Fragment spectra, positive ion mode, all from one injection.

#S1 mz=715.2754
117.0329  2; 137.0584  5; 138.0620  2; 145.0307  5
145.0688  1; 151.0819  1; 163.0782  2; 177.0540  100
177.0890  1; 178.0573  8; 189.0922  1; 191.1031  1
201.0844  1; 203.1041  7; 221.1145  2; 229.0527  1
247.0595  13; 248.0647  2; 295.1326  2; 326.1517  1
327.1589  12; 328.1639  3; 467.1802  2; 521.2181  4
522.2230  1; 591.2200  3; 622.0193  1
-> [M+H]+ of C40H42O12, probably COc1cc(C=CC(=O)OCC(Cc2ccc(O)c(OC)c2)C(COC(=O)C=Cc2ccc(O)c(OC)c2)Cc2ccc(O)c(OC)c2)ccc1O. Confidence 0.73. Retention time: 320 s.
Candidates for C40H42O12 [M+H]+, with the chance of each: 0.73 COc1cc(C=CC(=O)OCC(Cc2ccc(O)c(OC)c2)C(COC(=O)C=Cc2ccc(O)c(OC)c2)Cc2ccc(O)c(OC)c2)ccc1O | 0.04 COc1ccc(C=CC(=O)OCC(Cc2ccc(O)c(OC)c2)C(COC(=O)C=Cc2ccc(O)c(OC)c2)Cc2ccc(O)c(OC)c2)cc1O | 0.23 not listed

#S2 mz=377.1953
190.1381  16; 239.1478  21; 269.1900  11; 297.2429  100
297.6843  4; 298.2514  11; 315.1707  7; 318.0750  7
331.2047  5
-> Tentative composition C16H34NaO6S+. This scan alone may not settle the call. Retention time: 355 s.

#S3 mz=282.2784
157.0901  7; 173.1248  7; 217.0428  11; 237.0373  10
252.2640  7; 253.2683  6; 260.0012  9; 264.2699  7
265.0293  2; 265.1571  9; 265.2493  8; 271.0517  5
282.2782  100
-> Tentative composition C18H36NO+. Retention time: 328 s.

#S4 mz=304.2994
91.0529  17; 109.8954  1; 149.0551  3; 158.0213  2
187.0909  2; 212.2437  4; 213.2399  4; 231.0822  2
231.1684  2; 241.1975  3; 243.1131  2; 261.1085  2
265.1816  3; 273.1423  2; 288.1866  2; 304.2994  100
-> Tentative composition C21H38N+. Retention time: 340 s.

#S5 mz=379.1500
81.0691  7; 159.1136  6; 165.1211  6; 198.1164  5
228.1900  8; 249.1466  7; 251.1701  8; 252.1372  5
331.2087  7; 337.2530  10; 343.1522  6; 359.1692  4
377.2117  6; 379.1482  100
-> Tentative composition C21H24NaO5+. This ion alone may not settle the call. Retention time: 330 s.

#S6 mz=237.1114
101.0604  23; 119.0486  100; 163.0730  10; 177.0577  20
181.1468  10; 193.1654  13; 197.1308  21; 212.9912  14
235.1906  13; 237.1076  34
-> Fragments: 119.0486 C8H7O+, 101.0604 C5H9O2+. Tentative composition C13H17O4+. Confidence 0.83. Retention time: 329 s.
Candidates for C13H16O4 [M+H]+, with the chance of each: 0.11 3-acetyloxypropyl 4-methylbenzoate, CC(=O)OCCCOC(=O)c1ccc(C)cc1 | 0.89 not listed

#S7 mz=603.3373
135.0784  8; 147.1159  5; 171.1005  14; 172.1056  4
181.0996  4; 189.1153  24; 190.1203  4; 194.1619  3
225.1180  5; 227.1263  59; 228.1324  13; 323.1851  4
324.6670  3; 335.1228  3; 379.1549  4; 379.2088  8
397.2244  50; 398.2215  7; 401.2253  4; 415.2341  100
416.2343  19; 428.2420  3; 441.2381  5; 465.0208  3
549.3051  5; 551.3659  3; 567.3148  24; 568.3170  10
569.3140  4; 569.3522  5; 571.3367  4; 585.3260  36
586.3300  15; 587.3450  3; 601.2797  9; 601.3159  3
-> Fragment formulas: 415.2341 C21H35O8+, 227.1263 C12H19O4+. Tentative composition C30H51O12+. Retention time: 319 s.

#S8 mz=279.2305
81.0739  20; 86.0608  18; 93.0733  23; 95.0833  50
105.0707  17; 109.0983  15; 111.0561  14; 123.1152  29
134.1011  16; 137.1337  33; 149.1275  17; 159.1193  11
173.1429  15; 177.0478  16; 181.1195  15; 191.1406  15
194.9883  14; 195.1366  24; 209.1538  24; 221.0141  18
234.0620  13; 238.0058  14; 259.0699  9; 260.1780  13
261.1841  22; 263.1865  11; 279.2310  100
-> Main product ions: 209.1538 C13H21O2+, 195.1366 C12H19O2+, 105.0707 C8H9+. Tentative composition C18H31O2+. Some main peaks are unassigned, so the spectrum may be mixed. Retention time: 356 s.

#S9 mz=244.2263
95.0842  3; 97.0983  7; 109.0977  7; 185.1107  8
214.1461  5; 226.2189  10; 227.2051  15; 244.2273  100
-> Ion formula C14H30NO2+; adduct and structure open. This scan alone may not settle the call. Retention time: 324 s.

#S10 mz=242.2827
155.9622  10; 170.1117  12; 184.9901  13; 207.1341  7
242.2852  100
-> Tentative composition C16H36N+. Retention time: 352 s.

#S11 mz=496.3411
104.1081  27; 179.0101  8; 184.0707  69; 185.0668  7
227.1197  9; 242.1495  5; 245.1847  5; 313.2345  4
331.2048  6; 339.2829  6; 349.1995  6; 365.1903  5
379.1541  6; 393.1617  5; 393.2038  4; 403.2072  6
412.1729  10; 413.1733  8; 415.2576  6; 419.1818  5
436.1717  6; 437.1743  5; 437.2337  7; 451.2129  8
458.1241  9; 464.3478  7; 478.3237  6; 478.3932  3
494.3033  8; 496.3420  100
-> Ion formula C24H51NO7P+; adduct and structure open. Retention time: 355 s.

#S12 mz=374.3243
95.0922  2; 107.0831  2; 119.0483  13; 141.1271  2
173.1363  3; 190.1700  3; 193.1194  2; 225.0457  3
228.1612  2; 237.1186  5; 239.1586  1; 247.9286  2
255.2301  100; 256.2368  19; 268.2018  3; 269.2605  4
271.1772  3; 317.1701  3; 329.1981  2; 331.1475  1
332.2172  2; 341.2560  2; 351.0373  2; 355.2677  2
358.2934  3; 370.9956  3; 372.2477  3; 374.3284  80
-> [M]+ of C21H44NO4; a weak lead is bis(2-hydroxyethyl)-methyl-(2-tetradecanoyloxyethyl)azanium, CCCCCCCCCCCCCC(=O)OCC[N+](C)(CCO)CCO or something close to it. Confidence 0.54. Retention time: 331 s.
Candidates for C21H44NO4 [M]+, with the chance of each: 0.54 bis(2-hydroxyethyl)-methyl-(2-tetradecanoyloxyethyl)azanium, CCCCCCCCCCCCCC(=O)OCC[N+](C)(CCO)CCO | 0.46 not listed

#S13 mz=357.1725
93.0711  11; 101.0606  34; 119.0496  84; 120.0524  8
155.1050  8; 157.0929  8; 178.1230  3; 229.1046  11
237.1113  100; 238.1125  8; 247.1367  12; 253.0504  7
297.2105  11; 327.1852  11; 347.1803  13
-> Tentative composition C21H25O5+. This scan alone may not settle the call. Confidence 0.77. Retention time: 329 s.

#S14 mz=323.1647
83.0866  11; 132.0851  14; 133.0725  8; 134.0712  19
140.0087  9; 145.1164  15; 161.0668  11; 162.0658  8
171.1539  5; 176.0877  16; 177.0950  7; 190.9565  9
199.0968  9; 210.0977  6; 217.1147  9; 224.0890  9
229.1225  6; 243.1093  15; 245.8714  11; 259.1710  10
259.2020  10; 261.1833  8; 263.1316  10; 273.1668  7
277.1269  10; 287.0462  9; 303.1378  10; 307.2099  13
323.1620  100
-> Ion formula C21H23O3+; adduct and structure open. This scan alone may not settle the call. Retention time: 321 s.

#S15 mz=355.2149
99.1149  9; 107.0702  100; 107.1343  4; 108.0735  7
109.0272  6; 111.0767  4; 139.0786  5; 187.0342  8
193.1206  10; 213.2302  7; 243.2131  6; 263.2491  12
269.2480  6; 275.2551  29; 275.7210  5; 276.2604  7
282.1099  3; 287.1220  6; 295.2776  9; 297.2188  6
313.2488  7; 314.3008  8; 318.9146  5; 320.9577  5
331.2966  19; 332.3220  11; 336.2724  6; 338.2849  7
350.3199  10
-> [M+H]+ of C16H34O6S; probably 2-(2-dodecoxyethoxy)ethyl hydrogen sulfate, CCCCCCCCCCCCOCCOCCOS(=O)(=O)O or a near isomer. Likely class: Organic sulfuric acids and derivatives. This scan alone may not settle the call. Confidence 0.71. Retention time: 355 s.
Candidates for C16H34O6S [M+H]+, with the chance of each: 0.71 2-(2-dodecoxyethoxy)ethyl hydrogen sulfate, CCCCCCCCCCCCOCCOCCOS(=O)(=O)O | 0.29 not listed

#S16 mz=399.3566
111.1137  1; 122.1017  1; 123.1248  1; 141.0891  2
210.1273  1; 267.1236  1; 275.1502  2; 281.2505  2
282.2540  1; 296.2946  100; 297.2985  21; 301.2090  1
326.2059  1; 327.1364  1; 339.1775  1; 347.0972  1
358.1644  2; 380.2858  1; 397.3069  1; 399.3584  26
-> [M+H]+ of C23H46N2O3; probably pendecamaine, CCCCCCCCCCCCCCCC(=O)NCCC[N+](C)(C)CC(=O)[O-] or a near isomer. This scan alone may not settle the call. Confidence 0.76. Retention time: 351 s.
Candidates for C23H46N2O3 [M+H]+, with the chance of each: 0.76 pendecamaine, CCCCCCCCCCCCCCCC(=O)NCCC[N+](C)(C)CC(=O)[O-] | 0.24 not listed

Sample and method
Source: Homo sapiens
Mass spectrometer: maXis
Preparation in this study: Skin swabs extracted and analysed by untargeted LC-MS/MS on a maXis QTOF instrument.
Material: skin swab
Clinical group: healthy
Dataset: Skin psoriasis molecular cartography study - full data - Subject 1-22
